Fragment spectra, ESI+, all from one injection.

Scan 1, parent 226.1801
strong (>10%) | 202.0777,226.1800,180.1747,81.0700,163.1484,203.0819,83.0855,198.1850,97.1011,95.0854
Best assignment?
Composition C13H24NO2+; not identified further. (p = 0.99). Elutes at 700 s.
Peak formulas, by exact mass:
- 81.0700 C6H9+ (C7H15NO2 lost)
- 83.0855 C6H11+ (C7H13NO2 lost)
- 95.0854 C7H11+ (C6H13NO2 lost)
- 97.1011 C7H13+ (C6H11NO2 lost)
- 163.1484 C12H19+ (CH5NO2 lost)
- 180.1747 C12H22N+ (CH2O2 lost)
- 198.1850 C12H24NO+ (CO lost)
- 226.1800 C13H24NO2+ precursor

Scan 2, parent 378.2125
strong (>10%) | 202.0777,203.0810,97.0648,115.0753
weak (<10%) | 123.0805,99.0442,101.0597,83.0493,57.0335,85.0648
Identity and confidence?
Best ion formula, uncertain: C17H32NO8+. (p = 0.59). Elutes at 700 s.
Peak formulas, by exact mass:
- 57.0335 C3H5O+
- 83.0493 C5H7O+
- 85.0648 C5H9O+
- 97.0648 C6H9O+
- 99.0442 C5H7O2+
- 101.0597 C5H9O2+
- 115.0753 C6H11O2+
Chance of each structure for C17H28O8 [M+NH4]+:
- C(OCC(COCC1CO1)(COCC1CO1)COCC1CO1)C1CO1 (19%)
- other (81%)

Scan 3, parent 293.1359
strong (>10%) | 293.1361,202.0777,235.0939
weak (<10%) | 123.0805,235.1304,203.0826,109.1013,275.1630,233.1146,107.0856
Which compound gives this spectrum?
Best ion formula, uncertain: C14H22NaO5+. This spectrum alone may not be enough to confirm it. Elutes at 702 s.

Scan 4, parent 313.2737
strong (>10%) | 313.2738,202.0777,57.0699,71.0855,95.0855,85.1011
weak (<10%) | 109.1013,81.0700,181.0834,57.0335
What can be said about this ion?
Composition C19H37O3+; not identified further. (p = 0.94). Elutes at 700 s.
Peak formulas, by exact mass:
- 57.0335 C3H5O+
- 57.0699 C4H9+
- 71.0855 C5H11+
- 81.0700 C6H9+
- 85.1011 C6H13+
- 95.0855 C7H11+
- 109.1013 C8H13+
- 313.2738 C19H37O3+ precursor

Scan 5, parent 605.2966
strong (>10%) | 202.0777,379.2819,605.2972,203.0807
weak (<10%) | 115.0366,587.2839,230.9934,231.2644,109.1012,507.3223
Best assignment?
Tentative formulas, best first: C30H47ClN2NaO7+, score 0.31. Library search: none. Elutes at 701 s.

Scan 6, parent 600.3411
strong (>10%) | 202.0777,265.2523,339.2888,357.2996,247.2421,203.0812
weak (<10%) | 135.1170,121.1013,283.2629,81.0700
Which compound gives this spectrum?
Best ion formula, uncertain: C27H54NO11S+. This spectrum alone may not be enough to confirm it. (p = 0.71). Elutes at 700 s.
Peak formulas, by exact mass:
- 81.0700 C6H9+
- 135.1170 C10H15+
- 247.2421 C18H31+
- 265.2523 C18H33O+
- 283.2629 C18H35O2+
- 339.2888 C21H39O3+
- 357.2996 C21H41O4+

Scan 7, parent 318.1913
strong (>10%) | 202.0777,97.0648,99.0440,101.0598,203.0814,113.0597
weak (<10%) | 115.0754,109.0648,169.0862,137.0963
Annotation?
Best ion formula, uncertain: C15H28NO6+. This spectrum alone may not be enough to confirm it. Some main peaks are unassigned, so the spectrum may be mixed. Elutes at 701 s.

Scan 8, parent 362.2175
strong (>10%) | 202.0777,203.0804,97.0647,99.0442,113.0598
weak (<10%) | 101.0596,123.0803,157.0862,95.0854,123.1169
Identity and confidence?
Best ion formula, uncertain: C17H32NO7+. Another ion of the same compound would help confirm this. Some main peaks are unassigned, so the spectrum may be mixed. Elutes at 701 s.

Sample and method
Listed for the study as a whole: Synechococcus, environmental samples
MS platform: Orbitrap Exploris 480
Method: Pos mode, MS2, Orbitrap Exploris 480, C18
Material: DOM extract with high algal extract (45 ug)
Project: DOM Interlab Ring Trial LCMS - Lab 26
Repository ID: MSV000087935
